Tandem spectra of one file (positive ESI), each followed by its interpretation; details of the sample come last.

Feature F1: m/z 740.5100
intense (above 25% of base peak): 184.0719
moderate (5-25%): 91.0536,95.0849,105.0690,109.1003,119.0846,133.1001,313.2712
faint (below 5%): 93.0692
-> Low-mass fragments fit 133.1001 C10H13+, 119.0846 C9H11+, 109.1003 C8H13+, 105.0690 C8H9+, 95.0849 C7H11+, 91.0536 C7H7+. Retention 40.4 min.

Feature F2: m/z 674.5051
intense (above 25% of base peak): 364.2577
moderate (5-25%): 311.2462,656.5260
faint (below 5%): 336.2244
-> A weak lead: PE 32:0, C37H74NO8P, [M+H-H2O]+. Retention 42.5 min.
Peak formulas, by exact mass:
364.2577: C18H39NO4P+

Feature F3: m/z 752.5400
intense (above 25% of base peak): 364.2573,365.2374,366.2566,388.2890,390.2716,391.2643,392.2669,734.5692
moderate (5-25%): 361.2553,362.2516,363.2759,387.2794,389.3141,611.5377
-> Ion formula probably C43H77NO7P+. What was isolated is the M+2 isotope of that ion. Retention 43.0 min.

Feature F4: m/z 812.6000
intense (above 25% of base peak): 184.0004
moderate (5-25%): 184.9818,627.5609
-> Ion formula probably C46H85NO8P+. What was isolated is the M+2 isotope of that ion. Retention 43.9 min.

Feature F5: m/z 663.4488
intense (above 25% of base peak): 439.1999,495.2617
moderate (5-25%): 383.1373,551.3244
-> [M+H]+ of C42H63O4P; probably Tris(2,4-di-tert-butylphenyl)phosphate, CC(C)(C)c1ccc(OP(=O)(Oc2ccc(C(C)(C)C)cc2C(C)(C)C)Oc2ccc(C(C)(C)C)cc2C(C)(C)C)c(C(C)(C)C)c1 or a near isomer. Class: Organic phosphoric acids and derivatives. Retention 46.8 min.
Peak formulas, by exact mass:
383.1373: C22H24O4P+
439.1999: C26H32O4P+
495.2617: C30H40O4P+ loss of C12H24
551.3244: C34H48O4P+ loss of C8H16
Structure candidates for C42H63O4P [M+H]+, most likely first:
Tris(2,4-di-tert-butylphenyl)phosphate, CC(C)(C)c1ccc(OP(=O)(Oc2ccc(C(C)(C)C)cc2C(C)(C)C)Oc2ccc(C(C)(C)C)cc2C(C)(C)C)c(C(C)(C)C)c1 0.43
tris(3,5-ditert-butylphenyl) phosphate, CC(C)(C)c1cc(OP(=O)(Oc2cc(C(C)(C)C)cc(C(C)(C)C)c2)Oc2cc(C(C)(C)C)cc(C(C)(C)C)c2)cc(C(C)(C)C)c1 0.03
none of these 0.54

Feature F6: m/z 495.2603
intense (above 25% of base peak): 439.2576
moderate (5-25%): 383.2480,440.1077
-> The ion is C30H40O4P+. A better scan would help confirm this. Some main peaks are unassigned, so the spectrum may be mixed. Retention 47.2 min.

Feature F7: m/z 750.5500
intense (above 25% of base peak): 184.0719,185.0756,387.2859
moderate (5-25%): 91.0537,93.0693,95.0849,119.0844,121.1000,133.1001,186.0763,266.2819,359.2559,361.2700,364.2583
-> Low-mass fragments fit 133.1001 C10H13+, 121.1000 C9H13+, 119.0844 C9H11+, 95.0849 C7H11+, 93.0693 C7H9+, 91.0537 C7H7+. Retention 50.6 min.

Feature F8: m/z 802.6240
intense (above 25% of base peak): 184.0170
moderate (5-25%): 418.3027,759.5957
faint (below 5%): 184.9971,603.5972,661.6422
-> Ion formula probably C45H89NO8P+. A better scan would help confirm this. Retention 51.0 min.

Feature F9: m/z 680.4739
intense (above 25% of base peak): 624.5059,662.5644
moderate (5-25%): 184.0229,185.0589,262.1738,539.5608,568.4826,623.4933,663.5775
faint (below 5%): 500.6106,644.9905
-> Ion formula probably C42H67NO4P+. This ion alone may not settle the call. Some main peaks are unassigned, so the spectrum may be mixed. Retention 51.2 min.

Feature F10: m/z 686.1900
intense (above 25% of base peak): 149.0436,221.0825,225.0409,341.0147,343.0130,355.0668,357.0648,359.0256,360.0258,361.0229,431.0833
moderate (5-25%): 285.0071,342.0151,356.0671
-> Reads as siloxane background ion. Retention 51.7 min.

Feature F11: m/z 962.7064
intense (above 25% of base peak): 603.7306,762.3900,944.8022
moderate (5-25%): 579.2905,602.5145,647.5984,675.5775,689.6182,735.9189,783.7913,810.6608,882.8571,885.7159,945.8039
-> Ion formula probably C52H100NO14+. Some main peaks are unassigned, so the spectrum may be mixed. Retention 52.2 min.

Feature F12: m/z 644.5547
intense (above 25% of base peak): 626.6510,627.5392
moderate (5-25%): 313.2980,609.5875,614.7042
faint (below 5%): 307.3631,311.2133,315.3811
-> Ion formula probably C41H74NO4+. A better scan would help confirm this. Some main peaks are unassigned, so the spectrum may be mixed. Retention 52.7 min.

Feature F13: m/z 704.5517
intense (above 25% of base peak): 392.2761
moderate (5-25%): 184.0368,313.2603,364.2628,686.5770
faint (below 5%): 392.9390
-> The ion is C39H79NO7P+. A better scan would help confirm this. Retention 53.7 min.

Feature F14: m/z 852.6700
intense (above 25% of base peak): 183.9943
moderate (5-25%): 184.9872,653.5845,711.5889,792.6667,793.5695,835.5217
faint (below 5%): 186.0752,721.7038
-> Ion formula probably C50H93NO7P+. What was isolated is the M+2 isotope of that ion. Retention 54.0 min.

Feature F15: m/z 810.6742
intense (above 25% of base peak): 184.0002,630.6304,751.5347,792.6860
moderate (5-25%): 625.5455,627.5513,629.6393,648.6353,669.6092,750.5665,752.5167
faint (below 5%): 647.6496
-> Ion formula probably C48H92NO8+. Some main peaks are unassigned, so the spectrum may be mixed. Retention 54.0 min.

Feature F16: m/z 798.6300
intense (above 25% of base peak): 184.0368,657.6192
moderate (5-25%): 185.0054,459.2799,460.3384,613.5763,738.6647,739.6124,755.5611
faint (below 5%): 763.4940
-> Ion formula probably C44H90NNaO7P+. This ion alone may not settle the call. Retention 54.6 min.

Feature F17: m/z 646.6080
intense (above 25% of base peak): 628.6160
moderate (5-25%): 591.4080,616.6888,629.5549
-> The ion is C42H80NO3+. A better scan would help confirm this. Some main peaks are unassigned, so the spectrum may be mixed. Retention 54.8 min.

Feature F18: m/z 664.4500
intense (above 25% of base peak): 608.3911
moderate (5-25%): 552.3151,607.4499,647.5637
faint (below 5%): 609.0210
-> Ion formula probably C42H64O4P+. What was isolated is the M+1 isotope of that ion. Retention 55.2 min.

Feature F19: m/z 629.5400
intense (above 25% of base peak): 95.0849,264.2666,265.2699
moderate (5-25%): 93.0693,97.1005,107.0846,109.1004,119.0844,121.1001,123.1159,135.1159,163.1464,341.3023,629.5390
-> Low-mass fragments fit 163.1464 C12H19+, 135.1159 C10H15+, 123.1159 C9H15+, 121.1001 C9H13+, 119.0844 C9H11+, 109.1004 C8H13+, 107.0846 C8H11+, 97.1005 C7H13+, 95.0849 C7H11+, 93.0693 C7H9+. Retention 56.1 min.

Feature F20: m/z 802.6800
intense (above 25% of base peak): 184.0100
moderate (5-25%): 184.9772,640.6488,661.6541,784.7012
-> Ion formula probably C46H94N2O6P+. What was isolated is the M+1 isotope of that ion. Retention 56.3 min.

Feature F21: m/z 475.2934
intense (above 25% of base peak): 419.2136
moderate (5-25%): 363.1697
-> The ion is C28H44O4P+. A better scan would help confirm this. Some main peaks are unassigned, so the spectrum may be mixed. Retention 56.4 min.

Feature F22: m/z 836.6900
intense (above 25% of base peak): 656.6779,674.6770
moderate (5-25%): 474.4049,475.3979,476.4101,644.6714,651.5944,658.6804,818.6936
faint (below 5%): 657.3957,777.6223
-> A weak lead: HexCer 44:3;O2, C50H93NO8, [M+H]+. A better scan would help confirm this. Retention 56.5 min.
Peak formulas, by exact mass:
475.3979: C30H53NO3+•
674.6770: C45H88NO2+ loss of C5H6O6

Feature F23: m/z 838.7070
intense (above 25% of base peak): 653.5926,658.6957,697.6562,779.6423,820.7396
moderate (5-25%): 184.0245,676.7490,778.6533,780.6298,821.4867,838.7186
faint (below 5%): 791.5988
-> Ion formula probably C50H96NO8+. A better scan would help confirm this. Retention 57.5 min.

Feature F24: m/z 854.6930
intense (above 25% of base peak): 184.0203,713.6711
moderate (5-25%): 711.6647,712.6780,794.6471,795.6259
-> Ion formula probably C50H97NO7P+. A better scan would help confirm this. Retention 58.4 min.

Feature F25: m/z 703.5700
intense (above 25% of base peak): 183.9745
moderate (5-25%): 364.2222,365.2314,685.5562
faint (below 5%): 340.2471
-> Candidate ion formulas, none certain: C39H80N2O6P+ 0.80. If right, neutral C39H79N2O6P, [M+H]+. If C39H80N2O6P+: peaks explained: 685.5562 C39H78N2O5P+, 364.2222 C17H35NO5P+. Retention 58.5 min.

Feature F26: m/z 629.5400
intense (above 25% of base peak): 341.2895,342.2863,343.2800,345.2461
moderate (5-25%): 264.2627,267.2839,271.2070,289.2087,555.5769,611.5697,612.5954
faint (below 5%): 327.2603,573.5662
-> Candidate ion formulas, none certain: C36H73N2O6+ 0.12. Retention 59.0 min.

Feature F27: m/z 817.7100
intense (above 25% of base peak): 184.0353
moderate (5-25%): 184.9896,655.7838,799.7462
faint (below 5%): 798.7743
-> A weak lead: SM 42:0;O2, C47H97N2O6P, [M+H]+. This ion alone may not settle the call. Retention 59.1 min.
Peak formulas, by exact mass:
184.0353: C4H11NO5P+

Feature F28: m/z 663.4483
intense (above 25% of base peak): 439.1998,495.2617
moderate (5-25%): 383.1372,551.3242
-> [M+H]+ of C42H63O4P; probably Tris(2,4-di-tert-butylphenyl)phosphate, CC(C)(C)c1ccc(OP(=O)(Oc2ccc(C(C)(C)C)cc2C(C)(C)C)Oc2ccc(C(C)(C)C)cc2C(C)(C)C)c(C(C)(C)C)c1 or a near isomer. Class: Organic phosphoric acids and derivatives. Retention 59.5 min.
Peak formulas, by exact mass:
383.1372: C22H24O4P+
439.1998: C26H32O4P+
495.2617: C30H40O4P+ loss of C12H24
551.3242: C34H48O4P+ loss of C8H16
Structure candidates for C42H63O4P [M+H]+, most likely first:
Tris(2,4-di-tert-butylphenyl)phosphate, CC(C)(C)c1ccc(OP(=O)(Oc2ccc(C(C)(C)C)cc2C(C)(C)C)Oc2ccc(C(C)(C)C)cc2C(C)(C)C)c(C(C)(C)C)c1 0.43
tris(3,5-ditert-butylphenyl) phosphate, CC(C)(C)c1cc(OP(=O)(Oc2cc(C(C)(C)C)cc(C(C)(C)C)c2)Oc2cc(C(C)(C)C)cc(C(C)(C)C)c2)cc(C(C)(C)C)c1 0.03
none of these 0.54

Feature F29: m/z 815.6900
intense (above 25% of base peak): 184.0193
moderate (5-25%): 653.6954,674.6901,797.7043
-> Ion formula probably C47H96N2O6P+. A better scan would help confirm this. Retention 60.0 min.

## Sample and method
Organism or sample type: Homo sapiens
Mass spectrometer: LTQ Orbitrap Velos
Preparation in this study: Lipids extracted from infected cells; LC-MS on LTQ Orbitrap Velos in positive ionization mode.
Sample: material: cells; time: 60 h post-infection; dose: MOI 5; method: lipidomics, positive ionization, LTQ Orbitrap Velos; treatment: icSARS-CoV infection; strain: 2B4
Study: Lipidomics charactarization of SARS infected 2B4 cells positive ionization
